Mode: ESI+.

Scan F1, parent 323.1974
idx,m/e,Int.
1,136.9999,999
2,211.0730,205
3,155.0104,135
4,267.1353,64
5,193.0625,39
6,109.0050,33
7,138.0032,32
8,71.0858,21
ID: Likely butyl 3-dibutoxyphosphorylpropanoate, CCCCOC(=O)CCP(=O)(OCCCC)OCCCC (C15H31O5P, [M+H]+). Class: Organic phosphonic acids and derivatives. Estimated probability 0.73. tR 244 s.
Chance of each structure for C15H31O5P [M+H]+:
- butyl 3-dibutoxyphosphorylpropanoate, CCCCOC(=O)CCP(=O)(OCCCC)OCCCC 73%
- not listed 27%
Peak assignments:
- 136.9999 C3H6O4P+
- 155.0104 C3H8O5P+
- 211.0730 C7H16O5P+
- 267.1353 C11H24O5P+ (loss of C4H8)

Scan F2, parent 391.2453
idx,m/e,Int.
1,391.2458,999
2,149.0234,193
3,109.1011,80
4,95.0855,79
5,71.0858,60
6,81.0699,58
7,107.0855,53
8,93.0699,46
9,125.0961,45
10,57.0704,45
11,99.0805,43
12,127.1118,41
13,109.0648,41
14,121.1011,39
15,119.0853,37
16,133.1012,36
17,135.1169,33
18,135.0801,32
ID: C21H36NaO5+; most likely C21H36O5 as [M+Na]+. No structure assigned. Estimated probability 0.78. tR 244 s.
Peak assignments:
- 57.0704 C4H9+
- 71.0858 C5H11+
- 81.0699 C6H9+
- 93.0699 C7H9+
- 95.0855 C7H11+
- 99.0805 C6H11O+
- 107.0855 C8H11+
- 109.0648 C7H9O+
- 109.1011 C8H13+
- 119.0853 C9H11+
- 127.1118 C8H15O+
- 135.1169 C10H15+
- 149.0234 C8H5O3+
- 391.2458 C21H36NaO5+ (precursor)

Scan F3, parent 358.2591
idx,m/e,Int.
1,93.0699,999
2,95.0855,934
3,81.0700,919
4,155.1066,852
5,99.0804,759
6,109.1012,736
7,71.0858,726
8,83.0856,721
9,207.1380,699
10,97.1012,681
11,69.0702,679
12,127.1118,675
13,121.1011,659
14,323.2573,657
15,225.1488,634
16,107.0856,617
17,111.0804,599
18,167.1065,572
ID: Best ion formula, uncertain: C19H36NO5+. This scan alone may not settle the call. Estimated probability 0.81. tR 245 s.
Peak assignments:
- 69.0702 C5H9+
- 71.0858 C5H11+
- 81.0700 C6H9+
- 83.0856 C6H11+
- 93.0699 C7H9+
- 95.0855 C7H11+
- 97.1012 C7H13+
- 99.0804 C6H11O+
- 107.0856 C8H11+
- 109.1012 C8H13+
- 111.0804 C7H11O+
- 127.1118 C8H15O+
- 155.1066 C9H15O2+
- 167.1065 C10H15O2+
- 225.1488 C13H21O3+

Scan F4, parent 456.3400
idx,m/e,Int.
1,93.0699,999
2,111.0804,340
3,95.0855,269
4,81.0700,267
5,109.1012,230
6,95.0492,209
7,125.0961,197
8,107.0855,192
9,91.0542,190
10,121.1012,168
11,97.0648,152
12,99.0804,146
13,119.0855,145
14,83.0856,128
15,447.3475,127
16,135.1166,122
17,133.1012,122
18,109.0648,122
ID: Best ion formula, uncertain: C24H46N3O5+. The call may need more than this one scan. Estimated probability 0.52. tR 245 s.
Peak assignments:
- 81.0700 C6H9+
- 83.0856 C6H11+
- 91.0542 C7H7+
- 93.0699 C7H9+
- 95.0492 C6H7O+
- 95.0855 C7H11+
- 97.0648 C6H9O+
- 99.0804 C6H11O+
- 107.0855 C8H11+
- 109.0648 C7H9O+
- 109.1012 C8H13+
- 111.0804 C7H11O+
- 119.0855 C9H11+
- 135.1166 C10H15+

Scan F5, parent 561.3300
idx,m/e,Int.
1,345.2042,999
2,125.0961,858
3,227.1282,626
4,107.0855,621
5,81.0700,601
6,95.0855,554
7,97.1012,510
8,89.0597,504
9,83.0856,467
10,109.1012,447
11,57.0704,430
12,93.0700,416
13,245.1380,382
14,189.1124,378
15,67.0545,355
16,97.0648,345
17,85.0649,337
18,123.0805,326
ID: By mass alone: 109.1012 C8H13+, 107.0855 C8H11+, 97.1012 C7H13+, 95.0855 C7H11+, 93.0700 C7H9+, 89.0597 C4H9O2+, 83.0856 C6H11+, 81.0700 C6H9+, 67.0545 C5H7+, 57.0704 C4H9+. Possible markers: 89.0597 (polyethylene glycol unit). tR 245 s.

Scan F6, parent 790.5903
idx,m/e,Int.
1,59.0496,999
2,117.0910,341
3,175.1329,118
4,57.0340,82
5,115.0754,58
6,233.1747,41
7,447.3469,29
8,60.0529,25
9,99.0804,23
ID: Likely CC(O)COC(C)COC(C)COC(C)COC(C)COC(C)COC(C)COC(C)COC(C)COC(C)COC(C)COC(C)COC(C)CO (C39H80O14, [M+NH4]+). Class: Organooxygen compounds. Estimated probability 0.77. tR 245 s.
Chance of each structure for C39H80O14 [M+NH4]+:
- CC(O)COC(C)COC(C)COC(C)COC(C)COC(C)COC(C)COC(C)COC(C)COC(C)COC(C)COC(C)COC(C)CO 77%
- not listed 23%
Peak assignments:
- 57.0340 C3H5O+
- 59.0496 C3H7O+
- 115.0754 C6H11O2+
- 117.0910 C6H13O2+
- 175.1329 C9H19O3+
- 233.1747 C12H25O4+

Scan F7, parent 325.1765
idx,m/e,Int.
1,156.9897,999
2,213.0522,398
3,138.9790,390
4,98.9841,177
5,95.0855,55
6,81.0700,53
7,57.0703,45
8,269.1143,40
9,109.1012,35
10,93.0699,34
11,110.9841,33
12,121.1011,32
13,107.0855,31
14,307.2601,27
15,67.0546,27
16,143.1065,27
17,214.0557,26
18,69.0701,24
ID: C14H30O6P+; most likely C14H29O6P as [M+H]+. No structure assigned. Class: Organic phosphonic acids and derivatives. Estimated probability 0.88. tR 245 s.
Peak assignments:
- 57.0703 C4H9+
- 81.0700 C6H9+
- 95.0855 C7H11+
- 98.9841 H4O4P+
- 138.9790 C2H4O5P+
- 156.9897 C2H6O6P+
- 213.0522 C6H14O6P+

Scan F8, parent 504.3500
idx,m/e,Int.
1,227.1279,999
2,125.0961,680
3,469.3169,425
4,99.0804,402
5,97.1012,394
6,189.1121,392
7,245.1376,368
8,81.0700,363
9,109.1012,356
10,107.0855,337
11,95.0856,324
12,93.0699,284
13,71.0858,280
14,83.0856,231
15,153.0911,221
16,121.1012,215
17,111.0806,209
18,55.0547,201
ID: Best ion formula, uncertain: C26H50NO8+. tR 246 s.
Peak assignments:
- 55.0547 C4H7+
- 71.0858 C5H11+
- 81.0700 C6H9+
- 83.0856 C6H11+
- 93.0699 C7H9+
- 95.0856 C7H11+
- 97.1012 C7H13+
- 99.0804 C6H11O+
- 107.0855 C8H11+
- 109.1012 C8H13+
- 111.0806 C7H11O+
- 153.0911 C9H13O2+
- 189.1121 C9H17O4+
- 227.1279 C12H19O4+
- 245.1376 C12H21O5+
- 469.3169 C26H45O7+ (loss of H2O + NH3)

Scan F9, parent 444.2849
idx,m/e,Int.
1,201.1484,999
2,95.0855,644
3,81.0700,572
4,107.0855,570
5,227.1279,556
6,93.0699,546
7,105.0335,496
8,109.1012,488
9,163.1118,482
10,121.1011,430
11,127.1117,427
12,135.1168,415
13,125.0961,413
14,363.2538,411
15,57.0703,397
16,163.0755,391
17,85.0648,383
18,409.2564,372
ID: Formula candidates: C25H38N3O4+ (96% of fragment height). By mass alone: 135.1168 C10H15+, 109.1012 C8H13+, 107.0855 C8H11+, 95.0855 C7H11+, 93.0699 C7H9+, 81.0700 C6H9+, 57.0703 C4H9+. tR 247 s.

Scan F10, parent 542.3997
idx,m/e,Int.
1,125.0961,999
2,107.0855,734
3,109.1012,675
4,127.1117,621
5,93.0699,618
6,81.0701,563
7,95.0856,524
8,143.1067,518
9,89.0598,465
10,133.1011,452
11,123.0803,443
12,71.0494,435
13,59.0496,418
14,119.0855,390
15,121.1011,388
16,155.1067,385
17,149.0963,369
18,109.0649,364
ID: By mass alone: 119.0855 C9H11+, 109.1012 C8H13+, 107.0855 C8H11+, 95.0856 C7H11+, 93.0699 C7H9+, 89.0598 C4H9O2+, 81.0701 C6H9+, 59.0496 C3H7O+. Possible markers: 89.0598 (polyethylene glycol unit). tR 247 s.

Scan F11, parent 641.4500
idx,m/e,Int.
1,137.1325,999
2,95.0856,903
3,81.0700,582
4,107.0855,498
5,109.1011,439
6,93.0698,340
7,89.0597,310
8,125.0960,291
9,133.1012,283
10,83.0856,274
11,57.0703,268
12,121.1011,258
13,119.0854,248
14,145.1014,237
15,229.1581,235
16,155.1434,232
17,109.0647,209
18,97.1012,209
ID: Formula candidates: C32H65O12+ (100% of fragment height). By mass alone: 155.1434 C10H19O+, 145.1014 C11H13+, 137.1325 C10H17+, 119.0854 C9H11+, 109.1011 C8H13+, 107.0855 C8H11+, 97.1012 C7H13+, 95.0856 C7H11+, 93.0698 C7H9+, 89.0597 C4H9O2+, 83.0856 C6H11+, 81.0700 C6H9+, 57.0703 C4H9+. Possible markers: 89.0597 (polyethylene glycol unit). tR 247 s.

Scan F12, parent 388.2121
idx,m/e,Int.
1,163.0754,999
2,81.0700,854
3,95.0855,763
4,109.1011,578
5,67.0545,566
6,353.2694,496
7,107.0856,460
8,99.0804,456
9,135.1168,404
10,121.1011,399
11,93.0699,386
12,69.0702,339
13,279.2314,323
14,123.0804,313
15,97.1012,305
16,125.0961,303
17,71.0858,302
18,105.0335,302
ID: Composition C22H30NO5+; not identified further. This scan alone may not settle the call. Estimated probability 0.95. tR 249 s.
Peak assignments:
- 67.0545 C5H7+
- 69.0702 C5H9+
- 71.0858 C5H11+
- 81.0700 C6H9+
- 93.0699 C7H9+
- 95.0855 C7H11+
- 97.1012 C7H13+
- 99.0804 C6H11O+
- 105.0335 C7H5O+
- 107.0856 C8H11+
- 109.1011 C8H13+
- 135.1168 C10H15+
- 163.0754 C10H11O2+

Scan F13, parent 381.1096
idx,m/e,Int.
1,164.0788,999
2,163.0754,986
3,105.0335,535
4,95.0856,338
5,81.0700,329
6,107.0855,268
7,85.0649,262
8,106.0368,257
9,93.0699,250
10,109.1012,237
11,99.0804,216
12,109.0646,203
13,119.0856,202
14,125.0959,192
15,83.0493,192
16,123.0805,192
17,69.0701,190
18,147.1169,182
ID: Best ion formula, uncertain: C20H22KO5+. Estimated probability 0.61. tR 249 s.
Peak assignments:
- 69.0701 C5H9+
- 81.0700 C6H9+
- 83.0493 C5H7O+
- 85.0649 C5H9O+
- 93.0699 C7H9+
- 95.0856 C7H11+
- 99.0804 C6H11O+
- 105.0335 C7H5O+
- 107.0855 C8H11+
- 109.0646 C7H9O+
- 109.1012 C8H13+
- 119.0856 C9H11+
- 147.1169 C11H15+
- 163.0754 C10H11O2+

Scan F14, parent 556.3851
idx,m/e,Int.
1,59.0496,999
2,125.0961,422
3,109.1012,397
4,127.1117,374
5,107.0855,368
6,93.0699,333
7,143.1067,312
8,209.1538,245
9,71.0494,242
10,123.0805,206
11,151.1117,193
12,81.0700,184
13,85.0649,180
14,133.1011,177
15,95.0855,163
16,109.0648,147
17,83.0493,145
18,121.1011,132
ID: Best ion formula, uncertain: C30H54NO8+. This ion alone may not settle the call. Estimated probability 0.60. tR 249 s.
Peak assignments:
- 59.0496 C3H7O+
- 71.0494 C4H7O+
- 81.0700 C6H9+
- 83.0493 C5H7O+
- 85.0649 C5H9O+
- 93.0699 C7H9+
- 95.0855 C7H11+
- 107.0855 C8H11+
- 109.0648 C7H9O+
- 109.1012 C8H13+
- 127.1117 C8H15O+
- 143.1067 C8H15O2+
- 151.1117 C10H15O+
- 209.1538 C13H21O2+

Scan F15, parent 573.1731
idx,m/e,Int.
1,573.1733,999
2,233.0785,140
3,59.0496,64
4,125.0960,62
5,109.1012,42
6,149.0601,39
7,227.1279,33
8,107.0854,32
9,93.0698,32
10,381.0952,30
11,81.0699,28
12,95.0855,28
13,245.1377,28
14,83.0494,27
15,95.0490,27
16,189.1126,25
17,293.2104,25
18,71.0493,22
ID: C30H30NaO10+; most likely C30H30O10 as [M+Na]+. No structure assigned. This scan alone may not settle the call. Estimated probability 0.75. tR 250 s.
Chance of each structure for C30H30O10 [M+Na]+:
- O=C(OCCOCCOC(=O)c1ccccc1C(=O)OCCOCCOC(=O)c1ccccc1)c1ccccc1 (in silico) 16%
- not listed 84%
Peak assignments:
- 59.0496 C3H7O+
- 71.0493 C4H7O+
- 81.0699 C6H9+
- 83.0494 C5H7O+
- 93.0698 C7H9+
- 95.0490 C6H7O+
- 95.0855 C7H11+
- 107.0854 C8H11+
- 109.1012 C8H13+
- 149.0601 C9H9O2+
- 189.1126 C9H17O4+
- 227.1279 C12H19O4+
- 233.0785 C11H14NaO4+
- 245.1377 C12H21O5+
- 573.1733 C30H30NaO10+ (precursor)

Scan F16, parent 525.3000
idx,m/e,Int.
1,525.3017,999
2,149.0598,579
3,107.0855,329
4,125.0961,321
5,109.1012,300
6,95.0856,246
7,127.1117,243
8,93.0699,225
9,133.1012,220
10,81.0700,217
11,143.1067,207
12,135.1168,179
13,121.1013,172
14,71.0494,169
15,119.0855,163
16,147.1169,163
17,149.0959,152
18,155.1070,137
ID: Formula candidates: C27H45N2O6S+ (100% of fragment height); C35H41O4+ (100% of fragment height). By mass alone: 155.1070 C9H15O2+, 147.1169 C11H15+, 135.1168 C10H15+, 119.0855 C9H11+, 109.1012 C8H13+, 107.0855 C8H11+, 95.0856 C7H11+, 93.0699 C7H9+, 81.0700 C6H9+. tR 250 s.

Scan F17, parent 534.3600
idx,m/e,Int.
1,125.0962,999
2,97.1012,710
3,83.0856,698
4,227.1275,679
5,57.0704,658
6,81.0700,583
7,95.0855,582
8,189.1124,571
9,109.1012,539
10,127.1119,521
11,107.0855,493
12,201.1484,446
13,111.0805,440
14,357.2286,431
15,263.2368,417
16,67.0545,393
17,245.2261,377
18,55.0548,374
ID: Best ion formula, uncertain: C27H52NO9+. tR 250 s.
Peak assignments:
- 55.0548 C4H7+
- 57.0704 C4H9+
- 67.0545 C5H7+
- 81.0700 C6H9+
- 83.0856 C6H11+
- 95.0855 C7H11+
- 97.1012 C7H13+
- 107.0855 C8H11+
- 109.1012 C8H13+
- 111.0805 C7H11O+
- 127.1119 C8H15O+
- 189.1124 C9H17O4+
- 201.1484 C11H21O3+
- 227.1275 C12H19O4+
- 245.2261 C18H29+
- 263.2368 C18H31O+
- 357.2286 C19H33O6+

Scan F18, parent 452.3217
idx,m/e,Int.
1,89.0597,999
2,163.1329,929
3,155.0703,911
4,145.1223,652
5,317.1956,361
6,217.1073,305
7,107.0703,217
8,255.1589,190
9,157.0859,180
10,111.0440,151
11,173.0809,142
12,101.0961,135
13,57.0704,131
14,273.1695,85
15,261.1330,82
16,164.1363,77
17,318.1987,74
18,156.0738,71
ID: Likely Bis[2-(2-butoxyethoxy)ethyl] hexandioate, CCCCOCCOCCOC(=O)CCCCC(=O)OCCOCCOCCCC (C22H42O8, [M+NH4]+). Estimated probability 0.71. tR 250 s.
Chance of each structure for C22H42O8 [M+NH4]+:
- Bis[2-(2-butoxyethoxy)ethyl] hexandioate, CCCCOCCOCCOC(=O)CCCCC(=O)OCCOCCOCCCC 71%
- bis[2-(2-butoxyethoxy)ethyl] 2-propylpropanedioate, CCCCOCCOCCOC(=O)C(CCC)C(=O)OCCOCCOCCCC 3%
- not listed 26%
Peak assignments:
- 57.0704 C4H9+
- 89.0597 C4H9O2+
- 101.0961 C6H13O+
- 107.0703 C4H11O3+
- 111.0440 C6H7O2+
- 145.1223 C8H17O2+
- 155.0703 C8H11O3+
- 157.0859 C8H13O3+
- 163.1329 C8H19O3+
- 173.0809 C8H13O4+
- 217.1073 C10H17O5+

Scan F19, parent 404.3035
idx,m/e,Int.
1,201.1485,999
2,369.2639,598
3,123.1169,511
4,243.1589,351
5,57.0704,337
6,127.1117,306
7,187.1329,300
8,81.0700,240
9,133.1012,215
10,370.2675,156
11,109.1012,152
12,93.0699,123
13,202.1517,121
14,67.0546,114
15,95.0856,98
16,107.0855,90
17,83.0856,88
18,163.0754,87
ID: Best ion formula, uncertain: C21H42NO6+. tR 251 s.
Peak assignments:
- 57.0704 C4H9+
- 67.0546 C5H7+
- 81.0700 C6H9+
- 83.0856 C6H11+
- 93.0699 C7H9+
- 95.0856 C7H11+
- 107.0855 C8H11+
- 109.1012 C8H13+
- 123.1169 C9H15+
- 127.1117 C8H15O+
- 163.0754 C10H11O2+
- 187.1329 C10H19O3+
- 201.1485 C11H21O3+
- 243.1589 C13H23O4+
- 369.2639 C21H37O5+ (loss of H2O + NH3)

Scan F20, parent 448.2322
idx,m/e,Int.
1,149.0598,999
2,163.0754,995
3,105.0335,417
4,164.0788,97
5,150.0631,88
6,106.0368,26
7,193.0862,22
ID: C24H34NO7+; most likely C24H30O7 as [M+NH4]+. No structure assigned. Class: Benzene and substituted derivatives. Estimated probability 0.79. tR 251 s.
Peak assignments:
- 105.0335 C7H5O+
- 149.0598 C9H9O2+
- 163.0754 C10H11O2+

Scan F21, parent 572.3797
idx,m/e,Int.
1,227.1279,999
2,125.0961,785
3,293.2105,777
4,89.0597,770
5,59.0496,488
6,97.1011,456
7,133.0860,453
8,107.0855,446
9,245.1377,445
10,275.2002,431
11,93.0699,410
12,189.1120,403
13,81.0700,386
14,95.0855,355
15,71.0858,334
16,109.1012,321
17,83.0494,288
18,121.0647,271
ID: Formula candidates: C30H54NO9+ (100% of fragment height). By mass alone: 109.1012 C8H13+, 107.0855 C8H11+, 97.1011 C7H13+, 95.0855 C7H11+, 93.0699 C7H9+, 89.0597 C4H9O2+, 81.0700 C6H9+, 71.0858 C5H11+, 59.0496 C3H7O+. Possible markers: 89.0597 (polyethylene glycol unit). tR 252 s.

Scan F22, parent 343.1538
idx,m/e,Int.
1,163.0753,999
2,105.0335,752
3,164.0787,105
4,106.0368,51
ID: [M+H]+ of C20H22O5; best candidate, uncertain: Di(propylene glycol) dibenzoate, CC(COCC(C)OC(=O)c1ccccc1)OC(=O)c1ccccc1. Class: Benzene and substituted derivatives. Estimated probability 0.61. tR 257 s.
Chance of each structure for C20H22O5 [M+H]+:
- Di(propylene glycol) dibenzoate, CC(COCC(C)OC(=O)c1ccccc1)OC(=O)c1ccccc1 61%
- 2-(2-benzoyloxypropoxy)propyl benzoate, CC(COC(=O)c1ccccc1)OCC(C)OC(=O)c1ccccc1 11%
- 3-(3-benzoyloxypropoxy)propyl benzoate, O=C(OCCCOCCCOC(=O)c1ccccc1)c1ccccc1 10%
- 2-(1-benzoyloxypropan-2-yloxy)propyl benzoate, CC(COC(=O)c1ccccc1)OC(C)COC(=O)c1ccccc1 9%
- not listed 9%
Peak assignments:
- 105.0335 C7H5O+
- 163.0753 C10H11O2+

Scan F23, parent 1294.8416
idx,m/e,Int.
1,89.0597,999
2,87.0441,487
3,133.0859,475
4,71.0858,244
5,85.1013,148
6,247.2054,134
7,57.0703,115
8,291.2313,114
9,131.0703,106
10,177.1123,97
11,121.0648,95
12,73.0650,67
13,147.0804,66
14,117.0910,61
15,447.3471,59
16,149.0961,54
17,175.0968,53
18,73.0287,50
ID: By mass alone: 89.0597 C4H9O2+, 87.0441 C4H7O2+, 85.1013 C6H13+, 71.0858 C5H11+, 57.0703 C4H9+. Possible markers: 89.0597 (polyethylene glycol unit). tR 258 s.

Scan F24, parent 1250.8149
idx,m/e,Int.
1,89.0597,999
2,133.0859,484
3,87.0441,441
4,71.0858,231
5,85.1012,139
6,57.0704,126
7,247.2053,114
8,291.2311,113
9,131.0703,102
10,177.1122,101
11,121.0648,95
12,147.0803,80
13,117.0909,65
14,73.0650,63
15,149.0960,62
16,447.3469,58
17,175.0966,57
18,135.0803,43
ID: By mass alone: 89.0597 C4H9O2+, 87.0441 C4H7O2+, 85.1012 C6H13+, 71.0858 C5H11+, 57.0704 C4H9+. Possible markers: 89.0597 (polyethylene glycol unit). tR 259 s.

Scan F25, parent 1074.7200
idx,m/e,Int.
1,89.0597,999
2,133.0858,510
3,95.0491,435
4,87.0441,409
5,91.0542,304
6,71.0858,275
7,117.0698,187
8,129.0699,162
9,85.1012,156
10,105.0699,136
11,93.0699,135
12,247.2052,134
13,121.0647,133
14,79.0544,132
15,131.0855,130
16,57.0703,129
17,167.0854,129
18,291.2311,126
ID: By mass alone: 131.0855 C10H11+, 129.0699 C10H9+, 117.0698 C9H9+, 105.0699 C8H9+, 93.0699 C7H9+, 91.0542 C7H7+, 89.0597 C4H9O2+, 87.0441 C4H7O2+, 85.1012 C6H13+, 79.0544 C6H7+, 71.0858 C5H11+, 57.0703 C4H9+. Possible markers: 91.0542 (benzyl or tropylium), 89.0597 (polyethylene glycol unit). tR 261 s.

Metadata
Organism: Homo sapiens
MS platform: Q Exactive
Extract: ethanol-water (9:1)
Method: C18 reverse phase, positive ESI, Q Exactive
Time: day 7
Material: oral cavity swab
Repository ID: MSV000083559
